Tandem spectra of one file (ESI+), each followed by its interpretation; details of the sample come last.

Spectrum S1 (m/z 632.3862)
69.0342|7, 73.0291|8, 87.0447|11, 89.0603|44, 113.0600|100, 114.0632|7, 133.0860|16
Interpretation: Fragments with one fitting formula: 113.0600 C6H9O2+, 89.0603 C4H9O2+, 87.0447 C4H7O2+, 73.0291 C3H5O2+, 69.0342 C4H5O+. Often a marker: 89.0603 (polyethylene glycol unit); isomers are possible. Retention 315 s.

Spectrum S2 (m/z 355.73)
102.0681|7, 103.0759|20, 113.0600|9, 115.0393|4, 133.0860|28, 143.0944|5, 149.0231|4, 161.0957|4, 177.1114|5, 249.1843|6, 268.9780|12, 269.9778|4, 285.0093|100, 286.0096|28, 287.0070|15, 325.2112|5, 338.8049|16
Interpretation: Fragments with one fitting formula: 113.0600 C6H9O2+, 103.0759 C5H11O2+. Retention 316 s.

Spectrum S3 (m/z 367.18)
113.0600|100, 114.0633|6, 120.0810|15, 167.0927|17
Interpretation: Fragments with one fitting formula: 120.0810 C8H10N+, 113.0600 C6H9O2+. Retention 316 s.

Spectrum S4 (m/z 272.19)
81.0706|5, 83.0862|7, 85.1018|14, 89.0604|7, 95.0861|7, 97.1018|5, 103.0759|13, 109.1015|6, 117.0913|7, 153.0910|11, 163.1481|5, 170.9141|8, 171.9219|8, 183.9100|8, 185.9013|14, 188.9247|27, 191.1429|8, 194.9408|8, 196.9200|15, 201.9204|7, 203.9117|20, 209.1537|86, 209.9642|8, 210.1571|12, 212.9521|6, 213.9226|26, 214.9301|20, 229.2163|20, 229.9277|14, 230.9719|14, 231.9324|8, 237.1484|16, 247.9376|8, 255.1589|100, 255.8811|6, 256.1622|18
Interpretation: Fragments with one fitting formula: 109.1015 C8H13+, 97.1018 C7H13+, 95.0861 C7H11+, 85.1018 C6H13+, 83.0862 C6H11+. Retention 316 s.

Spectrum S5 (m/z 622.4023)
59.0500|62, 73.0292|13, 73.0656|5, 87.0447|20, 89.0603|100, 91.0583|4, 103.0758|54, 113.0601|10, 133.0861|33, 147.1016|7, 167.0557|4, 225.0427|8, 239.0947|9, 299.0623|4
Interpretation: Fragments with one fitting formula: 113.0601 C6H9O2+, 103.0758 C5H11O2+, 89.0603 C4H9O2+, 87.0447 C4H7O2+, 73.0292 C3H5O2+, 59.0500 C3H7O+. Often a marker: 89.0603 (polyethylene glycol unit); isomers are possible. Retention 317 s.

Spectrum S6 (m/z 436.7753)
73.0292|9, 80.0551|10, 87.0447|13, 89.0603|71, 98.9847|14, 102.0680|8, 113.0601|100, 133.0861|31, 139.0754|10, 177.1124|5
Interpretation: Fragments with one fitting formula: 133.0861 C6H13O3+, 113.0601 C6H9O2+, 89.0603 C4H9O2+, 87.0447 C4H7O2+, 73.0292 C3H5O2+. Often a marker: 133.0861 (polyethylene glycol unit), 89.0603 (polyethylene glycol unit); isomers are possible. Retention 317 s.

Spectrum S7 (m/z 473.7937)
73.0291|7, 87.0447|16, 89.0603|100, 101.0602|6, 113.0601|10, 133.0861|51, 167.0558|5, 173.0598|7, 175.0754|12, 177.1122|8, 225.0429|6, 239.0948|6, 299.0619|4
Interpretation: Fragments with one fitting formula: 133.0861 C6H13O3+, 113.0601 C6H9O2+, 101.0602 C5H9O2+, 89.0603 C4H9O2+, 87.0447 C4H7O2+, 73.0291 C3H5O2+. Often a marker: 133.0861 (polyethylene glycol unit), 89.0603 (polyethylene glycol unit); isomers are possible. Retention 317 s.

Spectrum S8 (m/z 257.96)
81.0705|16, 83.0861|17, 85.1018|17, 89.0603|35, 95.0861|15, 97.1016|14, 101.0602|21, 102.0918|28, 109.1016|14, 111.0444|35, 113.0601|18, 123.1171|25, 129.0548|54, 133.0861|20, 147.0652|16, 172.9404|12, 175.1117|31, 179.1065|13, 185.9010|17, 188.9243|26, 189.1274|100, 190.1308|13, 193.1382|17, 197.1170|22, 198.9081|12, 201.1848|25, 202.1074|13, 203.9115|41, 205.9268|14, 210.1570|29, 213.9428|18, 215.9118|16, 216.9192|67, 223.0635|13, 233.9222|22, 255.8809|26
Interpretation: Not annotated. Retention 317 s.

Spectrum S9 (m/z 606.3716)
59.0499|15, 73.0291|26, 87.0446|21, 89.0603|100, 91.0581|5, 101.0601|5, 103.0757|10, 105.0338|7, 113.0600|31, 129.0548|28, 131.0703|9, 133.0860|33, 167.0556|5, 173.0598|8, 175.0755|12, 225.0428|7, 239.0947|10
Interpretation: Fragments with one fitting formula: 129.0548 C6H9O3+, 113.0600 C6H9O2+, 103.0757 C5H11O2+, 101.0601 C5H9O2+, 89.0603 C4H9O2+, 87.0446 C4H7O2+, 73.0291 C3H5O2+, 59.0499 C3H7O+. Often a marker: 89.0603 (polyethylene glycol unit); isomers are possible. Retention 318 s.

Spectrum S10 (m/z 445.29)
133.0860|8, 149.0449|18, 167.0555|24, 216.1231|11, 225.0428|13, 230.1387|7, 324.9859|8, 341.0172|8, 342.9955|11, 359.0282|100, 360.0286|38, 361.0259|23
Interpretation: Likely siloxane background ion. Confidence 0.95. Retention 318 s.

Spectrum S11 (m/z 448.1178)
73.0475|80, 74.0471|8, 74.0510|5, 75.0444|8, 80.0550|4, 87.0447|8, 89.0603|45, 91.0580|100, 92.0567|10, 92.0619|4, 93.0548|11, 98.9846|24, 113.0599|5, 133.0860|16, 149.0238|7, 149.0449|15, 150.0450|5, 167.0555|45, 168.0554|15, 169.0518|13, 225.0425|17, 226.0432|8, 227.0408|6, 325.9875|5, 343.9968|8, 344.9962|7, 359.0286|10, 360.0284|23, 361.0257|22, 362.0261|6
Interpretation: Fragments with one fitting formula: 169.0518 C9H5N4+, 93.0548 C3H9O3+, 89.0603 C4H9O2+, 87.0447 C4H7O2+, 75.0444 C3H7O2+. Often a marker: 89.0603 (polyethylene glycol unit); isomers are possible. Retention 319 s.

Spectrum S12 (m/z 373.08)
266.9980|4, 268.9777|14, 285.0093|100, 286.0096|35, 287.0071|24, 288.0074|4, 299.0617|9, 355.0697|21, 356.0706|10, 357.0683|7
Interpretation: Likely siloxane background ion. Confidence 0.95. Retention 319 s.

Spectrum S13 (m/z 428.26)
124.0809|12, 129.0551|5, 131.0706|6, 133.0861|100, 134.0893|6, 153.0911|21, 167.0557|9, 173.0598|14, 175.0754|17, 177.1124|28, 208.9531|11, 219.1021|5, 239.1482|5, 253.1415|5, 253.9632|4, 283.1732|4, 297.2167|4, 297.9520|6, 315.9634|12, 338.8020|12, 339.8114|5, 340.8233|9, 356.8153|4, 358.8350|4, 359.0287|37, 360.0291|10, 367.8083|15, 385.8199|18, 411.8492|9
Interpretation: Fragments with one fitting formula: 133.0861 C6H13O3+, 131.0706 C6H11O3+, 129.0551 C6H9O3+. Often a marker: 133.0861 (polyethylene glycol unit); isomers are possible. Retention 319 s.

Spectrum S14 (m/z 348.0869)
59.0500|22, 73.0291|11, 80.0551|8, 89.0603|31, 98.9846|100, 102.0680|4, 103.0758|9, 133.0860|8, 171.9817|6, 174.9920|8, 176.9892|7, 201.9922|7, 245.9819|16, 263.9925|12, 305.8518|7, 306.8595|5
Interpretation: Fragments with one fitting formula: 103.0758 C5H11O2+, 89.0603 C4H9O2+, 73.0291 C3H5O2+, 59.0500 C3H7O+. Often a marker: 89.0603 (polyethylene glycol unit); isomers are possible. Retention 319 s.

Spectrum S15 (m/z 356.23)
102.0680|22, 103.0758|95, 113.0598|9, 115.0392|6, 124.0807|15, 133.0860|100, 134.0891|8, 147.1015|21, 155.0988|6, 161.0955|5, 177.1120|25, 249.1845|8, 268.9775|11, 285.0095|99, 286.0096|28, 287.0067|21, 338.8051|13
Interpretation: Fragments with one fitting formula: 115.0392 C5H7O3+, 113.0598 C6H9O2+, 103.0758 C5H11O2+. Retention 319 s.

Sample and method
Sample origin: Theonella swinhoei
Instrument: Q Exactive
Preparation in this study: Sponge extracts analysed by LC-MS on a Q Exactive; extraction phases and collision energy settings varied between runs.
Project: Theonella swinhoei (white chemotype)
Repository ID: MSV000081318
